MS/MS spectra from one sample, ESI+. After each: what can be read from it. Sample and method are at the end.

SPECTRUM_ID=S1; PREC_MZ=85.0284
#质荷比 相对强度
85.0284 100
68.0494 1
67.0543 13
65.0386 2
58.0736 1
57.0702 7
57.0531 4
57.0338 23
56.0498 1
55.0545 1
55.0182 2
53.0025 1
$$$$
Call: Likely formula C4H4O2 ([M+H]+, ion C4H5O2+). It comes off at 10 s.

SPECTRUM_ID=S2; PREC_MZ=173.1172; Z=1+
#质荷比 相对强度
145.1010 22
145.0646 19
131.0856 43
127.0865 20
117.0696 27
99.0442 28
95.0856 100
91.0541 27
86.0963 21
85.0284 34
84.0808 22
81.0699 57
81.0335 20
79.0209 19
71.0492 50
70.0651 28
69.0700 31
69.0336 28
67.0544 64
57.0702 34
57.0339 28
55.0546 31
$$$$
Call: Low-mass fragments fit 127.0865 C6H11N2O+, 99.0442 C5H7O2+, 95.0856 C7H11+, 85.0284 C4H5O2+, 81.0699 C6H9+, 71.0492 C4H7O+, 69.0700 C5H9+, 69.0336 C4H5O+, 67.0544 C5H7+, 57.0702 C4H9+, 57.0339 C3H5O+, 55.0546 C4H7+. It comes off at 10 s.

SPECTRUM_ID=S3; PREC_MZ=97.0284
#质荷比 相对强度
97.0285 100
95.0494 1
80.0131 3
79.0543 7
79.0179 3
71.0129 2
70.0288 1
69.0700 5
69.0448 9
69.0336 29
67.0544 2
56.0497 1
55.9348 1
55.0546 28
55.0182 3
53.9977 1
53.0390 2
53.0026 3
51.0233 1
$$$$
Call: Ion formula C5H5O2+; adduct and structure open. Possibly formed in the source. It comes off at 10 s.

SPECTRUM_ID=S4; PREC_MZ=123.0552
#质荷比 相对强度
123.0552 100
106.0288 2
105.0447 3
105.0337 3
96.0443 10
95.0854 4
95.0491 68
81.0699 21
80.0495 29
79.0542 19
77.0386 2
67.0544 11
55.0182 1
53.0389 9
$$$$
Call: Ion formula C6H7N2O+; adduct and structure open. It comes off at 11 s.

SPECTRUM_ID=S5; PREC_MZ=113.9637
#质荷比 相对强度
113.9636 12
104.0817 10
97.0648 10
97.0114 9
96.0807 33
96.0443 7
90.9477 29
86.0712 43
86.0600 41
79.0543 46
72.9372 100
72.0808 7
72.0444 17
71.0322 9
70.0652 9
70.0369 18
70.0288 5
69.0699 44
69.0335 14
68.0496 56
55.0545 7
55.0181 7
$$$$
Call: Reads as iron adduct ion (FeC2H4NO+). Estimated probability 0.97. It comes off at 11 s.

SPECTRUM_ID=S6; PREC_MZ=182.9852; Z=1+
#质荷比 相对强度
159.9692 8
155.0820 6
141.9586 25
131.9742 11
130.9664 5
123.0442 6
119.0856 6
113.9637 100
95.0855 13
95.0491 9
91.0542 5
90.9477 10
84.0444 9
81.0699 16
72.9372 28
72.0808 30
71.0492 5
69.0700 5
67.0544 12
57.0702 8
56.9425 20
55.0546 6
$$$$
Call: Likely inorganic or metal-containing ion. Estimated probability 0.80. It comes off at 11 s.

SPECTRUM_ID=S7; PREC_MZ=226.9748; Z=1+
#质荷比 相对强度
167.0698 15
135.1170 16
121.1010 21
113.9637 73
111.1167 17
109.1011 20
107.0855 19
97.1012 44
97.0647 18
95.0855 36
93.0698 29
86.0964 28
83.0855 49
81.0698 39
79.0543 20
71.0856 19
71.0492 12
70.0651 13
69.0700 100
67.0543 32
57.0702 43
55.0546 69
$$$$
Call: Likely inorganic or metal-containing ion. This scan alone may not settle the call. Estimated probability 0.78. It comes off at 13 s.

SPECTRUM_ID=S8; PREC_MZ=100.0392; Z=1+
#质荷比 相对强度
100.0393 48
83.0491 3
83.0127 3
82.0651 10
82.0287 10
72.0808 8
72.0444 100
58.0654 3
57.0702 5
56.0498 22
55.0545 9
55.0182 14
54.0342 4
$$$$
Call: Tentatively Succinimide, O=C1CCC(=O)N1 (C4H5NO2, [M+H]+). Estimated probability 0.56. It comes off at 13 s.
Fragment ions: 100.0393: C4H6NO2+ (precursor); 82.0287: C4H4NO+ (loss of H2O); 72.0444: C3H6NO+ (loss of CO); 56.0498: C3H6N+ (loss of CO2); 55.0182: C3H3O+ (loss of CH3NO); 54.0342: C3H4N+ (loss of CH2O2)
Ranked candidates for C4H5NO2 [M+H]+: Succinimide, O=C1CCC(=O)N1, p=0.56; 5-iminooxolan-2-one, N=C1CCC(=O)O1, p=0.12; something else, p=0.32

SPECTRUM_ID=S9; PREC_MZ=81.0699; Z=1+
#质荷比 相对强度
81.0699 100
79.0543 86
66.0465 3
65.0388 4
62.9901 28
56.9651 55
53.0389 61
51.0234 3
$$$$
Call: Ion formula C6H9+; adduct and structure open. This scan alone may not settle the call. It comes off at 13 s.

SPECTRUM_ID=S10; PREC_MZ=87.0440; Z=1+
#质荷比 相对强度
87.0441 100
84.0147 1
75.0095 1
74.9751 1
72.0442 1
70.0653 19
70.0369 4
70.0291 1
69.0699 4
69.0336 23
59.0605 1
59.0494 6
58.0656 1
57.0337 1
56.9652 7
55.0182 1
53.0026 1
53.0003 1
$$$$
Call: Neutral losses: H2O to 69.0336, CO to 59.0494. Low-mass fragments fit 69.0336 C4H5O+, 59.0494 C3H7O+. It comes off at 14 s.

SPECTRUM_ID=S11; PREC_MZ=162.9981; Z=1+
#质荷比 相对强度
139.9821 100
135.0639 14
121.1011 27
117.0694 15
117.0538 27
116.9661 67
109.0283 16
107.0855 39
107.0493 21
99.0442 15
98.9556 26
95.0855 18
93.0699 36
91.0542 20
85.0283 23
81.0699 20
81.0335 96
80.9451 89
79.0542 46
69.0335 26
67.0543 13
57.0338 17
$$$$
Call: Likely inorganic or metal-containing ion. This scan alone may not settle the call. Estimated probability 0.78. It comes off at 14 s.

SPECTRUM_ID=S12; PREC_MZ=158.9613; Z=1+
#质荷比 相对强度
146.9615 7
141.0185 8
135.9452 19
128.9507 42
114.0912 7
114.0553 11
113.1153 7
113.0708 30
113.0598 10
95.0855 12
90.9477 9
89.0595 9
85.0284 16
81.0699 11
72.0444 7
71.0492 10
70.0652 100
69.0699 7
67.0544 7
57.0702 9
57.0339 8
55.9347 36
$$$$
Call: Reads as iron adduct ion (FeC3H5NO3+). This scan alone may not settle the call. Estimated probability 0.95. It comes off at 14 s.

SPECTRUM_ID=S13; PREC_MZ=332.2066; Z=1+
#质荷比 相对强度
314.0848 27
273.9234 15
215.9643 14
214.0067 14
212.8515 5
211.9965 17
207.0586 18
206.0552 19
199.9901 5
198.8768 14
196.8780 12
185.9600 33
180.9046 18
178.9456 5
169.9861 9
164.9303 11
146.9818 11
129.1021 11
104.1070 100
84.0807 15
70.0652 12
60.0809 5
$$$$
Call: Tentative composition C16H30NO6+. This spectrum alone may not be enough to confirm it. Much of the strong signal is not assigned to this ion. It comes off at 15 s.

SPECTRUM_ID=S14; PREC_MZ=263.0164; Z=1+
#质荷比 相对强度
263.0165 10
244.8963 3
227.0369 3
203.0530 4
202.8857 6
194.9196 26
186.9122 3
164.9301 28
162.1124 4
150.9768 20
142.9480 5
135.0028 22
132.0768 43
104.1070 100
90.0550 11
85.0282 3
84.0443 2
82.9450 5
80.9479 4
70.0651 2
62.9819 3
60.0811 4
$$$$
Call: Unassigned. It comes off at 17 s.

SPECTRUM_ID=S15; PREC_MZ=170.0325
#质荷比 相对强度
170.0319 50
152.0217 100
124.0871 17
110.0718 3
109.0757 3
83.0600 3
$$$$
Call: Likely Creatine, CN(CC(=O)O)C(=N)N (C4H9N3O2, [M+K]+). Class: Carboxylic acids and derivatives. This ion alone may not settle the call. Estimated probability 0.81. It comes off at 17 s.
Fragment ions: 170.0319: C4H9KN3O2+ (precursor); 152.0217: C4H7KN3O+ (loss of H2O)

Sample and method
Organism or sample type: Mus musculus
Mass spectrometer: Q Exactive
Health: healthy
Setting: 7.5 cm from anus
Material: large intestine tissue
Treatment: uninfected control
Method: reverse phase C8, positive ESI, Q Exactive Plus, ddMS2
Time: 89 days post infection
Dataset: Mice GIMap Large-Intestine Positive
Accession: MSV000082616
